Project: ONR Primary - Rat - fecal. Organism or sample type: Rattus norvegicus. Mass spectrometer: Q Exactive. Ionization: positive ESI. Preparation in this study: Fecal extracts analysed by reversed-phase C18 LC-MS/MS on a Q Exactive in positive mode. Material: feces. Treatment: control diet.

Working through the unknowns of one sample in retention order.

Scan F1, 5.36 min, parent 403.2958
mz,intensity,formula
403.2957,999,C24H39N2O3+ precursor
114.0915,487,C6H12NO+
131.1177,303,C6H15N2O+
175.0754,241,C11H11O2+
81.0701,232,C6H9+
67.0547,230,C5H7+
344.2593,221,C22H34NO2+ loss of C2H5NO
273.1848,213,C18H25O2+
163.0753,210,C10H11O2+
147.0809,183,C10H11O+
72.0811,164,C4H10N+
245.1908,156,C17H25O+
255.1737,155,C18H23O+
361.2338,145,
123.1165,74,C9H15+
151.0757,70,C9H11O2+
129.0698,69,C10H9+
361.2848,64,C22H37N2O2+ loss of C2H2O
69.0704,56,C5H9+
203.1081,52,
189.0903,51,C12H13O2+
227.1797,48,C17H23+
Call: Tentative composition C24H39N2O3+.

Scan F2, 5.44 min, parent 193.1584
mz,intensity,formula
193.1590,999,C13H21O+ precursor
175.1484,823,C13H19+ loss of H2O
135.0442,592,
95.0857,405,C7H11+ loss of C6H10O
133.1012,278,C10H13+ loss of C3H8O
119.0856,275,C9H11+ loss of C4H10O
147.1173,251,C11H15+ loss of C2H6O
81.0702,234,C6H9+
109.1013,216,C8H13+ loss of C5H8O
149.1326,186,C11H17+ loss of C2H4O
58.0657,181,
93.0699,179,C7H9+
107.0857,166,C8H11+ loss of C5H10O
105.0702,165,C8H9+ loss of C5H12O
135.1171,131,C10H15+ loss of C3H6O
91.0541,111,C7H7+
67.0547,104,C5H7+
121.1015,88,C9H13+ loss of C4H8O
111.9684,75,
79.0545,66,C6H7+
97.0650,63,C6H9O+ loss of C7H12
123.0805,58,C8H11O+ loss of C5H10
Call: Ion C13H21O+, likely [M+H]+ of C13H20O; structure open.

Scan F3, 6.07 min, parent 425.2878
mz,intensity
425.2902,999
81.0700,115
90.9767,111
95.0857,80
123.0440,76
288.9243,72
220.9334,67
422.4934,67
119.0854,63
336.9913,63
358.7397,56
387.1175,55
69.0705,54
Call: Tentative composition C24H41O6+. A better scan would help confirm this.

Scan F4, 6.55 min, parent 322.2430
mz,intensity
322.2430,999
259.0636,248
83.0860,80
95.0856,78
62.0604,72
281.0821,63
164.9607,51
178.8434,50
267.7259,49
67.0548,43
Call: Small ions: 95.0856 C7H11+, 83.0860 C6H11+, 67.0548 C5H7+, 62.0604 C2H8NO+.

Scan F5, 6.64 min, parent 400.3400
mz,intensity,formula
85.0286,999,C4H5O2+
400.3408,458,C23H46NO4+ precursor
343.2229,108,
60.0815,98,C3H10N+
64.9781,51,
269.1725,50,
147.8198,49,
83.0599,46,
71.9118,45,
141.0782,44,
69.8773,40,
54.0442,38,
Call: Tentative composition C23H46NO4+. A better scan would help confirm this.

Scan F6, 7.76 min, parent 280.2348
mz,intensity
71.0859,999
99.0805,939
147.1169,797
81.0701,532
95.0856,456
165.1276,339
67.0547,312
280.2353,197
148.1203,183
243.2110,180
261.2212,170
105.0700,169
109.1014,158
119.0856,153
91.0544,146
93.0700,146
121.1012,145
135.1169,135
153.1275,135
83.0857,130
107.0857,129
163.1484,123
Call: Small ions: 99.0805 C6H11O+, 83.0857 C6H11+, 71.0859 C5H11+, 67.0547 C5H7+.

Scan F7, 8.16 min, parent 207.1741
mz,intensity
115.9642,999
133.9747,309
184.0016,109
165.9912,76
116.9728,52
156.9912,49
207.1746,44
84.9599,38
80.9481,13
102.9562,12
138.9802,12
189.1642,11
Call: Tentative composition C14H23O+. The call may need more than this one scan. Some main peaks are unassigned, so the spectrum may be mixed.

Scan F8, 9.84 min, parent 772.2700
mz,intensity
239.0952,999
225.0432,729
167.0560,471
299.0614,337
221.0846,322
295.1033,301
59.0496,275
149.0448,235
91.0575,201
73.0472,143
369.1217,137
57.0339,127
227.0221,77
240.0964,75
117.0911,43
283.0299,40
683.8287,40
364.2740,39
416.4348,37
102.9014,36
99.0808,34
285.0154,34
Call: Reads as siloxane background ion.

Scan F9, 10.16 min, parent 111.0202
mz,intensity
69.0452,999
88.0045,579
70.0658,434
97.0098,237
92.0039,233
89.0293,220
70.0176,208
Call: Unknown.

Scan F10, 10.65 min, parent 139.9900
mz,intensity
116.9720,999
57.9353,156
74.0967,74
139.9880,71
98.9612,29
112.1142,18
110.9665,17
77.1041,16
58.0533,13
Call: Reads as inorganic or metal-containing ion.

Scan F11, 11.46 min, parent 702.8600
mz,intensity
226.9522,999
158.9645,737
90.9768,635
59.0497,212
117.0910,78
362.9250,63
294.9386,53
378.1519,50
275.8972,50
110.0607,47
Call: Small ions: 117.0910 C6H13O2+, 59.0497 C3H7O+.
